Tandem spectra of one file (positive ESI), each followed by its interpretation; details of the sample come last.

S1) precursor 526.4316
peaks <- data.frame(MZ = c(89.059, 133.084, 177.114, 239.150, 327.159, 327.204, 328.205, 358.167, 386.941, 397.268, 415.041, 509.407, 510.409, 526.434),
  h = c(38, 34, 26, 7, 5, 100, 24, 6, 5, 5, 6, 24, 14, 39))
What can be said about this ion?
Best ion formula, uncertain: C27H60NO8+. Elutes at 9.4 min.

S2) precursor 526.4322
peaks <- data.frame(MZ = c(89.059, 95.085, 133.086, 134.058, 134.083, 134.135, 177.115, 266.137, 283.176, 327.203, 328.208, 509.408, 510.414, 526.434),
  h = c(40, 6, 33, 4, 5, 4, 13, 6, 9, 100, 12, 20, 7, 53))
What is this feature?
Small ions: 133.086 C6H13O3+, 89.059 C4H9O2+. Elutes at 9.4 min.

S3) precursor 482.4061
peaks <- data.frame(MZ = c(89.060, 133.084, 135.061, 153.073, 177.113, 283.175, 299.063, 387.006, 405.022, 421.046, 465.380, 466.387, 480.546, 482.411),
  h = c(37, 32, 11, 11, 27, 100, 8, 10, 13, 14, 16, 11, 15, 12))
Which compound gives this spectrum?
Best ion formula, uncertain: C25H56NO7+. The call may need more than this one scan. Confidence 0.62. Elutes at 9.4 min.
Peak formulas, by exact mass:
  465.380 C25H53O7+
  283.175 C12H27O7+
Structure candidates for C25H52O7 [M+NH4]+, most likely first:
  CCCCCCCCCCCCCOCCOCCOCCOCCOCCOCCO, p=0.14
  CCCCCCCCCCCC(C)OCCOCCOCCOCCOCCOCCO (in silico), p=0.05
  none of these, p=0.81

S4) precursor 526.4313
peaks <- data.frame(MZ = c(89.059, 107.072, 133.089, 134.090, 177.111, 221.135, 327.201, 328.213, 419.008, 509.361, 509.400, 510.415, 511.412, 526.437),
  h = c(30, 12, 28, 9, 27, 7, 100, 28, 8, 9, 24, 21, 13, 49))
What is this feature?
Best ion formula, uncertain: C27H60NO8+. Confidence 0.57. Elutes at 9.4 min.
Peak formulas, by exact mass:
  526.437 C27H60NO8+ precursor
  327.201 C14H31O8+

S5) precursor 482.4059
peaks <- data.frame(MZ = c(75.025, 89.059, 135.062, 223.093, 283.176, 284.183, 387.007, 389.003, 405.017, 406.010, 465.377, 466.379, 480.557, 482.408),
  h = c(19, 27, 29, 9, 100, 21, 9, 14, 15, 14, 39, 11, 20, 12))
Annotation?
Best ion formula, uncertain: C25H56NO7+. The call may need more than this one scan. Confidence 0.78. Elutes at 9.5 min.
Peak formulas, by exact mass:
  482.408 C25H56NO7+ precursor
  465.377 C25H53O7+
  283.176 C12H27O7+
Structure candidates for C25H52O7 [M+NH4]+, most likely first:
  CCCCCCCCCCCCCOCCOCCOCCOCCOCCOCCO, p=0.18
  CCCCCCCCCCCC(C)OCCOCCOCCOCCOCCOCCO (in silico), p=0.07
  none of these, p=0.75

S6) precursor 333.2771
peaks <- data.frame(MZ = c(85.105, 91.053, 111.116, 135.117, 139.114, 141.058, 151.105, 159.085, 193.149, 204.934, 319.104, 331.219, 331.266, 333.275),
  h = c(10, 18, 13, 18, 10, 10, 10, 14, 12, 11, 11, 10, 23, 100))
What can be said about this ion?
Small ions: 135.117 C10H15+, 111.116 C8H15+. Elutes at 9.3 min.

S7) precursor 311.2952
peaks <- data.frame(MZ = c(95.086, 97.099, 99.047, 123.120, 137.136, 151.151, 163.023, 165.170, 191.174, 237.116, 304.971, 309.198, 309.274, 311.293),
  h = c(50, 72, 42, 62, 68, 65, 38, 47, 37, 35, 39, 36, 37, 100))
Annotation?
Small ions: 95.086 C7H11+. Elutes at 9.3 min.

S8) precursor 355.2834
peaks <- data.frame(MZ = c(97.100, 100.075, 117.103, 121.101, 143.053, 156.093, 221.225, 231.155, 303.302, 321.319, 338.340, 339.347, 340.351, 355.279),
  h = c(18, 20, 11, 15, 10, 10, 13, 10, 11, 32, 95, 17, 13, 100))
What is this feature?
Small ions: 121.101 C9H13+. Elutes at 9.5 min.

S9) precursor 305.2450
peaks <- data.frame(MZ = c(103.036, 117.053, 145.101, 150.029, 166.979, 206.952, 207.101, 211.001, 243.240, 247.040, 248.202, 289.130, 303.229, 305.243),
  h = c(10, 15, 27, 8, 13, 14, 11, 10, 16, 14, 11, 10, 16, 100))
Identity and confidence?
Ion formula C18H34NaO2+; adduct and structure open. Another ion of the same compound would help confirm this. Elutes at 9.5 min.

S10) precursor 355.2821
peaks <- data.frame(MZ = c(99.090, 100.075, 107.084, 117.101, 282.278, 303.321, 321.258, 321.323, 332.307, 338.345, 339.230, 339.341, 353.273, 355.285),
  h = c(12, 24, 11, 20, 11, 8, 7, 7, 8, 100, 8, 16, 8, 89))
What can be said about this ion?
Best ion formula, uncertain: C21H39O4+. This scan alone may not settle the call. Some main peaks are unassigned, so the spectrum may be mixed. Elutes at 9.5 min.

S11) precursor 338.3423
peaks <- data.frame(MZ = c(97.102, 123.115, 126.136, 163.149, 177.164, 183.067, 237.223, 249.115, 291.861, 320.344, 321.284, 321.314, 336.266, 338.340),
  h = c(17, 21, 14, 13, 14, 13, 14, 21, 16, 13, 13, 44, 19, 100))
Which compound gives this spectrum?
Best ion formula, uncertain: C22H44NO+. Elutes at 9.6 min.

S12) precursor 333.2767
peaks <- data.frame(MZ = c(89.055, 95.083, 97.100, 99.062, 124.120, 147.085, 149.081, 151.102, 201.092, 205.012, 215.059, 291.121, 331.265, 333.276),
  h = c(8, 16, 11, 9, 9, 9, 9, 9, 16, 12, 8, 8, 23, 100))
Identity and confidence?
Best ion formula, uncertain: C20H38NaO2+. Elutes at 9.5 min.

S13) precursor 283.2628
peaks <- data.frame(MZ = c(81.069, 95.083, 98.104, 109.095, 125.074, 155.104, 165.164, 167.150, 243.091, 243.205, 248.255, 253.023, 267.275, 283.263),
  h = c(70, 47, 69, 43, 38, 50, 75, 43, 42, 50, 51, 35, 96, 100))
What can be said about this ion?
Best ion formula, uncertain: C18H35O2+. Some main peaks are unassigned, so the spectrum may be mixed. Elutes at 9.4 min.

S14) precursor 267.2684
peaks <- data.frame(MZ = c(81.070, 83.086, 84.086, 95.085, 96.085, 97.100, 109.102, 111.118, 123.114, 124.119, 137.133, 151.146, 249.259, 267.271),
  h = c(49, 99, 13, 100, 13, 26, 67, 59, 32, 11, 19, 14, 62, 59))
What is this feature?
Tentative formulas, best first: C18H35O+ (score 0.96, explains 61%). Under C18H35O+: assigned ions: 249.259 C18H33+, 137.133 C10H17+, 111.118 C8H15+, 109.102 C8H13+, 97.100 C7H13+, 95.085 C7H11+, 83.086 C6H11+, 81.070 C6H9+. Precursor loses H2O to 249.259. Elutes at 9.5 min.

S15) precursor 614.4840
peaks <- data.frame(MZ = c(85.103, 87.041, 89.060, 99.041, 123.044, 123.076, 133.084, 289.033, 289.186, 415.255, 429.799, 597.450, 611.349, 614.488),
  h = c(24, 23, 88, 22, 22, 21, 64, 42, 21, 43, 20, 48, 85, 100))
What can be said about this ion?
Small ions: 123.044 C7H7O2+, 89.060 C4H9O2+. Elutes at 9.3 min.

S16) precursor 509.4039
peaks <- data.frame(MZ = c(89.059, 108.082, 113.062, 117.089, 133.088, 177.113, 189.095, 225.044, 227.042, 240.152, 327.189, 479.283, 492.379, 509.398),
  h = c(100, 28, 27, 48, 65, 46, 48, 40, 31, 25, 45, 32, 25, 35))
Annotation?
Precursor loses NH3 to 492.379. Small ions: 89.059 C4H9O2+. Elutes at 9.5 min.

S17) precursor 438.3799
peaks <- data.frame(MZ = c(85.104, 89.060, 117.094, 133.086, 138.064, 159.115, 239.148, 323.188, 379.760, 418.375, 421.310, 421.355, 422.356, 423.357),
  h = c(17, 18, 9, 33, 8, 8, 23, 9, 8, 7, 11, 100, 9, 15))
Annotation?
Best ion formula, uncertain: C23H52NO6+. Another ion of the same compound would help confirm this. Confidence 0.72. Elutes at 9.6 min.
Peak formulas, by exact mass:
  421.355 C23H49O6+
  239.148 C10H23O6+

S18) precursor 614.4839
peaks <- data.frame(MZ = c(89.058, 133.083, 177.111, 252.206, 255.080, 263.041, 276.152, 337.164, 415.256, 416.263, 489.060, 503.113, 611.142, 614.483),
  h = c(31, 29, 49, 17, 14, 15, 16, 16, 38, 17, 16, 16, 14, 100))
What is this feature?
Ion C31H68NO10+, likely [M+NH4]+ of C31H64O10; structure open. Elutes at 9.4 min.

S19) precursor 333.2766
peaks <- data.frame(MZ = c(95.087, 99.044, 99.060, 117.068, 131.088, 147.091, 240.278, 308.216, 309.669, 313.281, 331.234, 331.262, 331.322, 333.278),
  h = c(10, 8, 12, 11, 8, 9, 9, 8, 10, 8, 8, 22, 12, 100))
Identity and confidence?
Best ion formula, uncertain: C20H38NaO2+. Elutes at 9.4 min.

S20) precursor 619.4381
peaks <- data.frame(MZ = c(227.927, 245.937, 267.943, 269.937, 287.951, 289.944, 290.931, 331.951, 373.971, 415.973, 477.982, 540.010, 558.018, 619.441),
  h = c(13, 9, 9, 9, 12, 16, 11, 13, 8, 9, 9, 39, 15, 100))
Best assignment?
Best ion formula, uncertain: C31H64NaO10+. Another ion of the same compound would help confirm this. Some main peaks are unassigned, so the spectrum may be mixed. Elutes at 9.4 min.

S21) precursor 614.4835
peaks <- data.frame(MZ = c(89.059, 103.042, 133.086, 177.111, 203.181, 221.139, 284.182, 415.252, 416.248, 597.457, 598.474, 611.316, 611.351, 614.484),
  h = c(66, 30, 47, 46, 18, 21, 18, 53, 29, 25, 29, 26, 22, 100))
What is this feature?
Best ion formula, uncertain: C31H68NO10+. Elutes at 9.4 min.

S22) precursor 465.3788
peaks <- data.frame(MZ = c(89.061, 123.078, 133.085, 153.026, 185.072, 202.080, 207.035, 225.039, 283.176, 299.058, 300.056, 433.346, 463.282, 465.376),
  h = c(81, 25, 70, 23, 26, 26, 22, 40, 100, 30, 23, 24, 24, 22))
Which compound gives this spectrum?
Best ion formula, uncertain: C25H53O7+. Some main peaks are unassigned, so the spectrum may be mixed. Elutes at 9.5 min.

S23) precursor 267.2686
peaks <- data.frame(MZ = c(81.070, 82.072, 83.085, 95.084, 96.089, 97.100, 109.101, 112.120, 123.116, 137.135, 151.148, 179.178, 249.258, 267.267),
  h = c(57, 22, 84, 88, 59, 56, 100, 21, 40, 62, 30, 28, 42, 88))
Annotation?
Ion formula C18H35O+; adduct and structure open. This scan alone may not settle the call. Elutes at 9.5 min.

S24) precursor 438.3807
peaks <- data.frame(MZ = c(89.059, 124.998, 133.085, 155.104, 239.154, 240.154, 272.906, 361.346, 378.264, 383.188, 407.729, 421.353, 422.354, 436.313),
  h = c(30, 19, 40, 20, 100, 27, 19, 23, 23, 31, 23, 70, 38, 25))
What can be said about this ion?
Precursor loses NH3 to 421.353. Small ions: 89.059 C4H9O2+. Elutes at 9.5 min.

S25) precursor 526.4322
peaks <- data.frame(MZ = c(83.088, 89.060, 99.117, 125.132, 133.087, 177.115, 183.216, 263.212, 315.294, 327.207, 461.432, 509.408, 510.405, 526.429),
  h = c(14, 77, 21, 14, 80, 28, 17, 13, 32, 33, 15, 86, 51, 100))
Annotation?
Best ion formula, uncertain: C27H60NO8+. The call may need more than this one scan. Elutes at 9.6 min.

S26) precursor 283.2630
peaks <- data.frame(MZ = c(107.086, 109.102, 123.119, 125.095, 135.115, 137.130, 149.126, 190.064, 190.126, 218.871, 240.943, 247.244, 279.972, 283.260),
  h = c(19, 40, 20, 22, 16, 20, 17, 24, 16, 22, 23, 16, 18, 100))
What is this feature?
Small ions: 109.102 C8H13+. Elutes at 9.5 min.

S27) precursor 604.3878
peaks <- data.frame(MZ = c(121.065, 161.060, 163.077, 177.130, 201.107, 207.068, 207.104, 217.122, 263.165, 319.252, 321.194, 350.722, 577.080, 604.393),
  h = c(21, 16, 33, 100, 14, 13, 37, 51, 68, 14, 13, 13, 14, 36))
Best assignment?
Ion formula C34H54NO8+; adduct and structure open. Class: Benzene and substituted derivatives. This scan alone may not settle the call. Confidence 0.94. Elutes at 9.3 min.
Peak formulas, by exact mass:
  321.194 C18H27NO4+•
  319.252 C20H33NO2+•
  263.165 C16H23O3+
  217.122 C14H17O2+
  207.104 C15H13N+•
  207.068 C14H9NO+•
  161.060 C10H9O2+
  121.065 C8H9O+

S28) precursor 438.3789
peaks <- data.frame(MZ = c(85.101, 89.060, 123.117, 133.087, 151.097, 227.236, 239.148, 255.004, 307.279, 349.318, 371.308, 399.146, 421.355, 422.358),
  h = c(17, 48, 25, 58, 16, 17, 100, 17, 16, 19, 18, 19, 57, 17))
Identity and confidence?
Best ion formula, uncertain: C23H52NO6+. Elutes at 9.5 min.

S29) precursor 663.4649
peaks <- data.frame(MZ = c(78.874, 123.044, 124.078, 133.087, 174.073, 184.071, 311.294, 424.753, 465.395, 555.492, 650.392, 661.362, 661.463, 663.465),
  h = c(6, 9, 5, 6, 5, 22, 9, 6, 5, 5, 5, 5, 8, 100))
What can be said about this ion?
Small ions: 123.044 C7H7O2+. Elutes at 9.3 min.

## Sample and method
Mass spectrometer: maXis 4G
Run details: run type: blank
Dataset: Nobel twin study blood plasma
